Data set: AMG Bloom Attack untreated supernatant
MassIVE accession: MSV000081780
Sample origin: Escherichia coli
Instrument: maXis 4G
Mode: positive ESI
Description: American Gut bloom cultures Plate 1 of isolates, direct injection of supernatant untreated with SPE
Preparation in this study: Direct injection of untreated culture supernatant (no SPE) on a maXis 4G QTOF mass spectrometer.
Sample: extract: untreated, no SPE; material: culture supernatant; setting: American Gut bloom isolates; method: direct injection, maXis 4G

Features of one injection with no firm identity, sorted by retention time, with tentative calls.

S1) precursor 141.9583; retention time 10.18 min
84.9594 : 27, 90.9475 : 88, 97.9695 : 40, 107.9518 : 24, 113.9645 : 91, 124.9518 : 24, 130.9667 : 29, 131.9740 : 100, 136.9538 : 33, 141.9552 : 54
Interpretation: Likely inorganic or metal-containing ion. Confidence 0.80.

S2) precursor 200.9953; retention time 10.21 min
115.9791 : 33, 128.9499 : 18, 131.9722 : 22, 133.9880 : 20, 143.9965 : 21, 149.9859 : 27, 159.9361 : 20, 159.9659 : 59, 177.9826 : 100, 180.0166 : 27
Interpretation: Likely inorganic or metal-containing ion. This scan alone may not settle the call. Confidence 0.78.

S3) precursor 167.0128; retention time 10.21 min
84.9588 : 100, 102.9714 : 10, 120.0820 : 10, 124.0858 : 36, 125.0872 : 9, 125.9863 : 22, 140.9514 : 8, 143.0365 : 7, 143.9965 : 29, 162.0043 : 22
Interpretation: Probably not a sample metabolite as such: calcium adduct ion, CaC5H7N2O2+. Confidence 0.89.

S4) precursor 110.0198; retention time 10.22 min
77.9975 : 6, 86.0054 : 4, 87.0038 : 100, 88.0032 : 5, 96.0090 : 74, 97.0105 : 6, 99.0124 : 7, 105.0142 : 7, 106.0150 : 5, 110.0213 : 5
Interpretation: Probably not a sample metabolite as such: magnesium adduct ion, MgC2H7O2Na+. Confidence 0.81.

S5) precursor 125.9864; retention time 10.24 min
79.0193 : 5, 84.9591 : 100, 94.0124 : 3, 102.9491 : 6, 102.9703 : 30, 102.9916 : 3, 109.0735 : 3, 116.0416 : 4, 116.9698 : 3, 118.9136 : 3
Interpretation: Likely inorganic or metal-containing ion. Confidence 0.80.

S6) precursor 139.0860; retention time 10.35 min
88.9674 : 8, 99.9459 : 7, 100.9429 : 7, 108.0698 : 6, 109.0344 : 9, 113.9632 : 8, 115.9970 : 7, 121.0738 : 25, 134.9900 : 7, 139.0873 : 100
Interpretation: The ion is C7H11N2O+. This scan alone may not settle the call.

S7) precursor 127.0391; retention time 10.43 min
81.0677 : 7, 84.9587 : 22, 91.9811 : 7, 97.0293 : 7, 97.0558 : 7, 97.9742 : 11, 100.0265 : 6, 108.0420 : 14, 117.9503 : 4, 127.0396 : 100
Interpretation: Ion formula probably C6H7O3+. This scan alone may not settle the call.

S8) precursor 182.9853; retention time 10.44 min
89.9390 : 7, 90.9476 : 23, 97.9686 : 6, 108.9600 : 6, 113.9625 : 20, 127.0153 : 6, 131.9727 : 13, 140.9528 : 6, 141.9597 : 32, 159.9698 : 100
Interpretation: Likely inorganic or metal-containing ion. Confidence 0.80.

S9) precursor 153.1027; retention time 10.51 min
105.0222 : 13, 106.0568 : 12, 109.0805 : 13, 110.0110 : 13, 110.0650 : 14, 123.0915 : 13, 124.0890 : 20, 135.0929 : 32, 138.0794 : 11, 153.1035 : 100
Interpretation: Ion formula probably C8H13N2O+.

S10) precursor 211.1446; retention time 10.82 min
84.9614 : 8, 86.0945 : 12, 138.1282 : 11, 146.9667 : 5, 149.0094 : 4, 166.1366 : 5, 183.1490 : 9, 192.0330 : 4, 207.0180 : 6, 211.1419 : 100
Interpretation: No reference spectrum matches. No formula scored well. Mass differences fit CO to 183.1490. By mass alone: 138.1282 C9H16N+.

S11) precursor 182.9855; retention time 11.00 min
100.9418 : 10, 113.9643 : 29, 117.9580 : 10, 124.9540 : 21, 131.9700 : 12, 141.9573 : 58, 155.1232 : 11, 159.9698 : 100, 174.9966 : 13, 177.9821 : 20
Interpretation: Likely inorganic or metal-containing ion. This scan alone may not settle the call. Confidence 0.78.

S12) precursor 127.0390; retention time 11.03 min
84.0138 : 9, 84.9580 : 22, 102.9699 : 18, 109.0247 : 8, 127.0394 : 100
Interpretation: Ion formula probably C6H7O3+.

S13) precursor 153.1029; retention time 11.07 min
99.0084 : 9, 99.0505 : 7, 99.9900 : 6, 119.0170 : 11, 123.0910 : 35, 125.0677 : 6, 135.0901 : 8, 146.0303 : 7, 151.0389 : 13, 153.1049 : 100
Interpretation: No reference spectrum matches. No formula scored well. Mass differences fit CH2O to 123.0910. By mass alone: 123.0910 C7H11N2+.

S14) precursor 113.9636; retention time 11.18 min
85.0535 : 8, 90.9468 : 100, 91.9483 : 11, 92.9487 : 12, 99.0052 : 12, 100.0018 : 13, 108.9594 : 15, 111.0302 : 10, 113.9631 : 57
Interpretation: Likely inorganic or metal-containing ion. Confidence 0.80.

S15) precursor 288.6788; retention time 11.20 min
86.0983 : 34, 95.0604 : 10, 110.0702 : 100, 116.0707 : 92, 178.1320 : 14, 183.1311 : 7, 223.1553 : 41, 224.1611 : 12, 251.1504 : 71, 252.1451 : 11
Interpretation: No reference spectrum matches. No formula scored well.

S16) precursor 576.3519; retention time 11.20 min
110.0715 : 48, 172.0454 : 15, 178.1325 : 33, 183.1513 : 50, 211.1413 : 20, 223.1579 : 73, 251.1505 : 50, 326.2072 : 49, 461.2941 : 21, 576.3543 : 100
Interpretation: Fragment formulas: 211.1413 C6H19N4O4+, 110.0715 C5H8N3+. Ion formula probably C28H46N7O6+. Confidence 0.83.
Structure candidates for C28H45N7O6 [M+H]+, most likely first: CC(C)CC(NC(=O)C1CCCN1C(=O)C(CC(C)C)NC(=O)C(N)Cc1cnc[nH]1)C(=O)N1CCCC1C(=O)O (0.16); CCC(C)C(NC(=O)C1CCCN1C(=O)C(NC(=O)C(N)Cc1cnc[nH]1)C(C)CC)C(=O)N1CCCC1C(=O)O (in silico) (0.05); CC(C)CC(N)C(=O)NC(Cc1cnc[nH]1)C(=O)N1CCCC1C(=O)NC(CC(C)C)C(=O)N1CCCC1C(=O)O (in silico) (0.05); other (0.74)

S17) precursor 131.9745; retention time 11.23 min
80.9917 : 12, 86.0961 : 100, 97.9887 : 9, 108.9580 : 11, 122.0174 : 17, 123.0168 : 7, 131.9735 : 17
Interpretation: Probably not a sample metabolite as such: iron adduct ion, FeC2H6NO2+. This scan alone may not settle the call. Confidence 0.92.

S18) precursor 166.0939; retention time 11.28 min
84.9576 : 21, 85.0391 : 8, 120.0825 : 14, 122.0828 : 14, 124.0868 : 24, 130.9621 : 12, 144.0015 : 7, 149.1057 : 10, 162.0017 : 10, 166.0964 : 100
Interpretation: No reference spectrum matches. No formula scored well. By mass alone: 85.0391 C3H5N2O+.

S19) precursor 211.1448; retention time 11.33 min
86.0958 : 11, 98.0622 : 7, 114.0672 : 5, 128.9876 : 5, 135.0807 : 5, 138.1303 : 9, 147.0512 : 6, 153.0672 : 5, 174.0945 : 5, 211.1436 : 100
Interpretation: Assigned ions: 135.0807 C9H11O+, 86.0958 C5H12N+. Ion C11H19N2O2+, likely [M+H]+ of C11H18N2O2; structure open.

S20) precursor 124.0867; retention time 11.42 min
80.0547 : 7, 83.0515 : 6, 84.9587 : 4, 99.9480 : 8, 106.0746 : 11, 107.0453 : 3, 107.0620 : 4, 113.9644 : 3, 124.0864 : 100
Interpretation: The ion is C6H10N3+. This scan alone may not settle the call.

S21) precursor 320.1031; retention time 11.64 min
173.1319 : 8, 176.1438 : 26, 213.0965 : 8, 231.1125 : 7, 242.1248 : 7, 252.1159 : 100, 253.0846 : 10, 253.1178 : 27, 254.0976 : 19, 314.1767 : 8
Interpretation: Ion C15H20ClNNaO3+, likely [M+Na]+ of C15H20ClNO3; structure open. This scan alone may not settle the call. Confidence 0.83.

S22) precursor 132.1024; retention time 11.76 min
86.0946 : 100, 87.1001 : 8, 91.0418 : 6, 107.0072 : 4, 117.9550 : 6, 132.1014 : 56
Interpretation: The ion is C6H14NO2+.

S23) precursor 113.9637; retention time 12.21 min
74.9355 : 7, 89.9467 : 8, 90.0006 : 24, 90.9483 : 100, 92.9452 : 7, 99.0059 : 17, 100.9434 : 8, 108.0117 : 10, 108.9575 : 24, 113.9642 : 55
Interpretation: Likely inorganic or metal-containing ion. Confidence 0.80.

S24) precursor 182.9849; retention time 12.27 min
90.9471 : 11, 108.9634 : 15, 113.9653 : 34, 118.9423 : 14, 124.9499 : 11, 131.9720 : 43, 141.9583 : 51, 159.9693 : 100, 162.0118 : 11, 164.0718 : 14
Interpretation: Likely inorganic or metal-containing ion. This scan alone may not settle the call. Confidence 0.76.

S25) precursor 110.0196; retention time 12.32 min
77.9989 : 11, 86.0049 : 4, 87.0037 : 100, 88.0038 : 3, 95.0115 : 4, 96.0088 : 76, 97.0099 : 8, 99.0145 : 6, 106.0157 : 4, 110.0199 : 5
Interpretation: Probably not a sample metabolite as such: magnesium adduct ion, MgC2H7O2Na+. Confidence 0.81.

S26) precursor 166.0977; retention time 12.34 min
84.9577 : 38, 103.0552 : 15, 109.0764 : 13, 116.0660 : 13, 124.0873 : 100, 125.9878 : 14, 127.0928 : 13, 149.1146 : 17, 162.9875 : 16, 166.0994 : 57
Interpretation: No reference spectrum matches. No formula scored well. Mass differences fit C2H2O to 124.0873. By mass alone: 109.0764 C6H9N2+.

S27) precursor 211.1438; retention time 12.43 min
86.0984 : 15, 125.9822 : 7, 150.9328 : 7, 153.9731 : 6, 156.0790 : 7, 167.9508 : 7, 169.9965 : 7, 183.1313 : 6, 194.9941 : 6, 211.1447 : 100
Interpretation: Ion formula probably C11H19N2O2+. This scan alone may not settle the call.

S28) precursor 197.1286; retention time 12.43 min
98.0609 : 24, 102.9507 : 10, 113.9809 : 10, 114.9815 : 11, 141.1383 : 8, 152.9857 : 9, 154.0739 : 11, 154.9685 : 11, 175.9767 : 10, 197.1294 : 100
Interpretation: Fragments: 141.1383 C8H17N2+, 98.0609 C5H8NO+. Ion formula probably C10H17N2O2+.

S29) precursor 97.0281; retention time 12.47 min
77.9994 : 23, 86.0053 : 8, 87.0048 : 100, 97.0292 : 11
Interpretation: Ion formula probably C5H5O2+. This scan alone may not settle the call. Much of the strong signal is not assigned to this ion.

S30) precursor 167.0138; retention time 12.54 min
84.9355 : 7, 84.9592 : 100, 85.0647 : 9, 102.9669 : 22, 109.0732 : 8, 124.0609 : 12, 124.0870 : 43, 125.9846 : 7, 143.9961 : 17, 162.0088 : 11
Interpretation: Probably not a sample metabolite as such: calcium adduct ion, CaC5H7N2O2+. Confidence 0.89.

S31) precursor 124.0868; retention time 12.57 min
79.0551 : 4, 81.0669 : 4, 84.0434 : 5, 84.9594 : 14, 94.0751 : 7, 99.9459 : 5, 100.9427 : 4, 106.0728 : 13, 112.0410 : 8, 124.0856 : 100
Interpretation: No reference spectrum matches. No formula scored well. Mass differences fit CH2O to 94.0751. By mass alone: 79.0551 C6H7+.

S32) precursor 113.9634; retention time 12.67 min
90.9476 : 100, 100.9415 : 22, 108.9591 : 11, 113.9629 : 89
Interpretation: Probably not a sample metabolite as such: iron adduct ion, FeC2H4NO+. This scan alone may not settle the call. Confidence 0.93.

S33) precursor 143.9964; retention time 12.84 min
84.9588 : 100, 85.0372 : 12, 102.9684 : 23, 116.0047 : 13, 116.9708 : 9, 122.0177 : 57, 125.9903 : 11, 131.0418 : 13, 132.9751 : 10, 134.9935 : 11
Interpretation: Likely inorganic or metal-containing ion. Confidence 0.80.

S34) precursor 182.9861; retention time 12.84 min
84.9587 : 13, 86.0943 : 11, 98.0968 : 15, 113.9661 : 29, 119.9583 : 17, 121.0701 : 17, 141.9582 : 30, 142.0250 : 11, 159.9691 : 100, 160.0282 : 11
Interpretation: Likely inorganic or metal-containing ion. This scan alone may not settle the call. Confidence 0.73.

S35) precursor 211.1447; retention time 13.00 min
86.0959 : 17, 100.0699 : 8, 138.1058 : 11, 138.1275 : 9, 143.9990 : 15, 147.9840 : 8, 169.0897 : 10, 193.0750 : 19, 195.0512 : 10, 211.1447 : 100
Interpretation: Peaks explained: 138.1275 C9H16N+, 86.0959 C5H12N+. Ion C11H19N2O2+, likely [M+H]+ of C11H18N2O2; structure open.
